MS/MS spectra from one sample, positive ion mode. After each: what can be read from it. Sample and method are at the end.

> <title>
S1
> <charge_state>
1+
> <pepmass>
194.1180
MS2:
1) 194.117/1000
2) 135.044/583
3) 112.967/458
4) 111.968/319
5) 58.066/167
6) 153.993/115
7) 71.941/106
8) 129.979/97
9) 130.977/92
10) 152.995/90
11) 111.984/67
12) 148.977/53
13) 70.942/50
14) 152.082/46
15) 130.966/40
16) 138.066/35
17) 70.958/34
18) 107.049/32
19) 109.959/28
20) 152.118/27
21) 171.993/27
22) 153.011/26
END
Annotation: Ion C11H16NO2+, likely [M]+ of C11H16NO2; structure open. Eluted at 8.9 min.

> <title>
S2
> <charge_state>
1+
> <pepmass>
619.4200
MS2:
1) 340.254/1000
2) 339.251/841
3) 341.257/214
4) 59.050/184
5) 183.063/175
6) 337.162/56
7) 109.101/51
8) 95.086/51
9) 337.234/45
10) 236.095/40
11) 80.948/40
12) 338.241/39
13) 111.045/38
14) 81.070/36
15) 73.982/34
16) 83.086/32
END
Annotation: Tentative composition C34H60NaO8+. Another ion of the same compound would help confirm this. Eluted at 8.9 min.

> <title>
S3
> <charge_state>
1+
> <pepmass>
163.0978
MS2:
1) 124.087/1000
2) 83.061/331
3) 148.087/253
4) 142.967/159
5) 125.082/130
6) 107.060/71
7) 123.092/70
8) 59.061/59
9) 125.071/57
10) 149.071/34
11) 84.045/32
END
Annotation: Fragments: 125.082 C5H9N4+, 124.087 C6H10N3+, 107.060 C6H7N2+, 83.061 C4H7N2+. Ion C8H11N4+, likely [M+H]+ of C8H10N4; structure open. Estimated probability 0.72. Eluted at 9.0 min.

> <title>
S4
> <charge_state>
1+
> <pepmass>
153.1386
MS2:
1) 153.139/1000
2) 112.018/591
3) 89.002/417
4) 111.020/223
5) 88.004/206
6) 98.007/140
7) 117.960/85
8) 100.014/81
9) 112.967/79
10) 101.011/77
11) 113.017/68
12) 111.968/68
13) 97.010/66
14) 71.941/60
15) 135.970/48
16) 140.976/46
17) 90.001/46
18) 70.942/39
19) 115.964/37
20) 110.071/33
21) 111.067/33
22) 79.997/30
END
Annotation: Tentative composition C9H17N2+. The call may need more than this one scan. Much of the strong signal is not assigned to this ion. Eluted at 9.0 min.

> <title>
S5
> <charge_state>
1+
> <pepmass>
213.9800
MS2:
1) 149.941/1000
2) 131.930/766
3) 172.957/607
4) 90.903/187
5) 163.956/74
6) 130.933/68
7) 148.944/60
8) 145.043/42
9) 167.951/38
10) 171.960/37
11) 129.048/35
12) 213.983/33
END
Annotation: Likely inorganic or metal-containing ion. Estimated probability 0.80. Eluted at 9.0 min.

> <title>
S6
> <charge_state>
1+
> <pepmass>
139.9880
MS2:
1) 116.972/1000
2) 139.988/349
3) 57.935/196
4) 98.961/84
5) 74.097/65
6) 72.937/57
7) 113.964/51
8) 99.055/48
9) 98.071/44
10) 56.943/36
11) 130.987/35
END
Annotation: Likely nickel adduct ion: NiC4H6N2+. Estimated probability 0.60. Eluted at 9.1 min.

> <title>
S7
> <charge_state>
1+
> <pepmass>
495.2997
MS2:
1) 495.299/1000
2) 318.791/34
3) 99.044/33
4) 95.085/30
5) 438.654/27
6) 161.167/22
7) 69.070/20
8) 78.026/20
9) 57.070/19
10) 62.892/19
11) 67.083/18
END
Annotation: Ion formula C29H45NaO3P+; adduct and structure open. Another ion of the same compound would help confirm this. Eluted at 9.1 min.

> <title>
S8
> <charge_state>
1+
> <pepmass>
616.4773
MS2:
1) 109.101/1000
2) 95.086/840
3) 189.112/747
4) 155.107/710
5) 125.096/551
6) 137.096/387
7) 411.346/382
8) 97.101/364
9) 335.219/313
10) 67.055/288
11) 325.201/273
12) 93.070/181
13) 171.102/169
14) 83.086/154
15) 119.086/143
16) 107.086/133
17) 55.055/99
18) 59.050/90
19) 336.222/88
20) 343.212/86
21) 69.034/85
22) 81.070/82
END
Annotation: Fragments: 189.112 C9H17O4+, 155.107 C9H15O2+, 109.101 C8H13+, 95.086 C7H11+. Tentative composition C34H66NO8+. Eluted at 9.1 min.

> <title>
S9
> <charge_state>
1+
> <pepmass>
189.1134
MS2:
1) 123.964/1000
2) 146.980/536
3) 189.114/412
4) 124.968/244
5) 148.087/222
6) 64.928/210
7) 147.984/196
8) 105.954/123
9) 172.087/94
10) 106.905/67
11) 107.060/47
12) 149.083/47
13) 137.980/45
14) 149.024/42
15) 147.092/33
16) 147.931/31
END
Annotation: Ion formula C10H13N4+; adduct and structure open. A better scan would help confirm this. Much of the strong signal is not assigned to this ion. Eluted at 9.1 min.

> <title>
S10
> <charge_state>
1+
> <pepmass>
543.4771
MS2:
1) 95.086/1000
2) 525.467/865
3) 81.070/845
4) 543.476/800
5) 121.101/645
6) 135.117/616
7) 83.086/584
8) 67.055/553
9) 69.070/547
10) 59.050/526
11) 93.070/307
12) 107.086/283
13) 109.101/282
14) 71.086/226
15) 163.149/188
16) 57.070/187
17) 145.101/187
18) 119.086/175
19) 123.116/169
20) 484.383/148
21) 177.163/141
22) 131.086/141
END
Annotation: Fragment formulas: 525.467 C36H61O2+, 135.117 C10H15+, 121.101 C9H13+, 95.086 C7H11+, 83.086 C6H11+, 81.070 C6H9+. Tentatively the lipid FA 36:5;O (C36H62O3, [M+H]+). Estimated probability 0.60. Eluted at 9.2 min.

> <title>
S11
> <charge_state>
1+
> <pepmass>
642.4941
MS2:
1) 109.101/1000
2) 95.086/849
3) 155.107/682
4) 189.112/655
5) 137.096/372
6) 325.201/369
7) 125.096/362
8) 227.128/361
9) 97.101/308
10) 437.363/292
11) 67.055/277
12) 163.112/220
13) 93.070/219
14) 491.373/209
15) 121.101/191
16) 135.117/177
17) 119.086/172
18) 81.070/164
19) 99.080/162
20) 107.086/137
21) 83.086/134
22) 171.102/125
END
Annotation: Main product ions: 109.101 C8H13+, 95.086 C7H11+. Ion C36H68NO8+, likely [M+NH4]+ of C36H64O8; structure open. Estimated probability 0.88. Eluted at 9.2 min.

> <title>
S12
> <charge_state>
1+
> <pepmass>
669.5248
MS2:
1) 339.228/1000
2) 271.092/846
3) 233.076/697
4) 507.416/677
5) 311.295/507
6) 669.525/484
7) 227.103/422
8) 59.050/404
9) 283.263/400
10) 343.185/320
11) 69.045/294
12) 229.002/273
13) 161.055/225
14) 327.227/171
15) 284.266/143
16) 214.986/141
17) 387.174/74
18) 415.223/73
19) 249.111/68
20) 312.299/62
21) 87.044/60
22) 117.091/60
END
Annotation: Low-mass fragments fit 117.091 C6H13O2+, 87.044 C4H7O2+, 69.045 C3H5N2+, 59.050 C3H7O+. Eluted at 9.2 min.

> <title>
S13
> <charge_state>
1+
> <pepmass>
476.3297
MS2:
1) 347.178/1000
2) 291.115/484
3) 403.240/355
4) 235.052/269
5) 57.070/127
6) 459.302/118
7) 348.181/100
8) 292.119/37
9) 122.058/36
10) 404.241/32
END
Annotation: Fragments: 403.240 C24H36O3P+, 347.178 C20H28O3P+, 291.115 C16H20O3P+, 235.052 C12H12O3P+. [M+NH4]+ of C28H43O3P; best candidate, uncertain: bis(2,4-ditert-butylphenyl) hydrogen phosphite, CC(C)(C)c1ccc(OP(O)Oc2ccc(C(C)(C)C)cc2C(C)(C)C)c(C(C)(C)C)c1. Likely class: Benzene and substituted derivatives. Estimated probability 0.59. Eluted at 9.2 min.
Possible structures for C28H43O3P [M+NH4]+ (probability): bis(2,4-ditert-butylphenyl) hydrogen phosphite, CC(C)(C)c1ccc(OP(O)Oc2ccc(C(C)(C)C)cc2C(C)(C)C)c(C(C)(C)C)c1 0.59; not listed 0.41

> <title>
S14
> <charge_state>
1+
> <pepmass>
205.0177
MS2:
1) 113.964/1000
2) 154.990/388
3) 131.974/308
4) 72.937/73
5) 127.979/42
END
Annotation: Likely iron adduct ion: FeC7H9N4+. Estimated probability 0.87. Eluted at 9.3 min.

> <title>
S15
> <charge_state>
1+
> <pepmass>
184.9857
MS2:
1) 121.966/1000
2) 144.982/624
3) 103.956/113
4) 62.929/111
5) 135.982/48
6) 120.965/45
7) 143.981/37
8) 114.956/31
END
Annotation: Likely inorganic or metal-containing ion. Estimated probability 0.80. Eluted at 9.3 min.

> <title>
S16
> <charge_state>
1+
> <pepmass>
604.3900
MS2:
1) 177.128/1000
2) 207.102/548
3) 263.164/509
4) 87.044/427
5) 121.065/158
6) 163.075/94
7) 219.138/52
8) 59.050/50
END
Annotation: Ranked ion formulas (unconfirmed): C27H58NO13+ 0.77. Top candidate: [M+NH4]+ of C27H54O13. Assuming C27H58NO13+: peaks explained: 263.164 C16H23O3+, 207.102 C12H15O3+, 177.128 C12H17O+, 87.044 C4H7O2+. Eluted at 9.3 min.

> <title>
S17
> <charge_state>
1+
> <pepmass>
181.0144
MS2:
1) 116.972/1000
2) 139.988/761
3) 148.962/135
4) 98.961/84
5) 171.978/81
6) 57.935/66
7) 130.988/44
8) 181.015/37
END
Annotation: Likely inorganic or metal-containing ion. Estimated probability 0.80. Eluted at 9.3 min.

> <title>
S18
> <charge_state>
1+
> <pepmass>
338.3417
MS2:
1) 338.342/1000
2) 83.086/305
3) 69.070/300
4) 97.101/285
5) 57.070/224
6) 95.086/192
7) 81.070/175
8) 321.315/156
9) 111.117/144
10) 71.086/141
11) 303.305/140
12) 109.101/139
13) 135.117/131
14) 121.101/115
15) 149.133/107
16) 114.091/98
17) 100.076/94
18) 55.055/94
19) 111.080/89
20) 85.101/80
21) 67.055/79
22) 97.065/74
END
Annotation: Main product ions: 97.101 C7H13+, 83.086 C6H11+, 69.070 C5H9+, 57.070 C4H9+. Ion C22H44NO+, likely [M+H]+ of C22H43NO; structure open. Likely class: Fatty Acyls. Estimated probability 0.95. Eluted at 9.3 min.

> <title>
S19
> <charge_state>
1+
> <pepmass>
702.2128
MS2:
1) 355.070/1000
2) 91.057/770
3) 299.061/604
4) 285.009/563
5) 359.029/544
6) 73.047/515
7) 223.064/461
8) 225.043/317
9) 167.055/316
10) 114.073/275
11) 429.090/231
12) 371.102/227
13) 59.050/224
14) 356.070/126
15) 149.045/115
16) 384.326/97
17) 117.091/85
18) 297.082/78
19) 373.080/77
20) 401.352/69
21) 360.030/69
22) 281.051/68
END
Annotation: Likely siloxane background ion. Estimated probability 0.95. Eluted at 9.3 min.

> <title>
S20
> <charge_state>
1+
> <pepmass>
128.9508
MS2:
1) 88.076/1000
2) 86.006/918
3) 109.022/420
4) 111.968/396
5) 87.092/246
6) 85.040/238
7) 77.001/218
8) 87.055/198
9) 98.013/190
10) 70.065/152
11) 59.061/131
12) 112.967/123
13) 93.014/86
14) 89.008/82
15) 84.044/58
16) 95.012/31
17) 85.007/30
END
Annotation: Not annotated. Eluted at 9.3 min.

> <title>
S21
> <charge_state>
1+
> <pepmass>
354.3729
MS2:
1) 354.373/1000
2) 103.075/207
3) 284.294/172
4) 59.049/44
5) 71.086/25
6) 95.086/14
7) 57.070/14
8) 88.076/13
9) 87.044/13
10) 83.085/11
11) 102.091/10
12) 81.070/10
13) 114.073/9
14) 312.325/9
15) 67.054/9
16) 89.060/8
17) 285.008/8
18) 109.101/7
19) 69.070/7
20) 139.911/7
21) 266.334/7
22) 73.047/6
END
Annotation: Assigned ions: 284.294 C18H38NO+, 71.086 C5H11+, 59.049 C3H7O+. Ion formula C23H48NO+; adduct and structure open. Estimated probability 0.98. Eluted at 9.3 min.

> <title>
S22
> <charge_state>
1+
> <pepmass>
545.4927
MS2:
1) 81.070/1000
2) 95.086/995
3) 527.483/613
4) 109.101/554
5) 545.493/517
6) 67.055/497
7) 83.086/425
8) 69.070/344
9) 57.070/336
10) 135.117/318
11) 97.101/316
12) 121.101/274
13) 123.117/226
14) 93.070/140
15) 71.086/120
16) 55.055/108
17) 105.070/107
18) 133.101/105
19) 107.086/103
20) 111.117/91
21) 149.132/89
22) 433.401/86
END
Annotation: Fragment formulas: 527.483 C36H63O2+, 95.086 C7H11+, 81.070 C6H9+. Tentatively the lipid FA 36:3;O2 (C36H66O4, [M+H-H2O]+). Estimated probability 0.58. Eluted at 9.3 min.

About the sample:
Species: Mus musculus
MS platform: Q Exactive
Extract: methanol-water (4:1)
Material: serum
Strain: C57BL/6N
Treatment: sleep deprivation
Method: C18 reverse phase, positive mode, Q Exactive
Title: ONR Primary - plasma
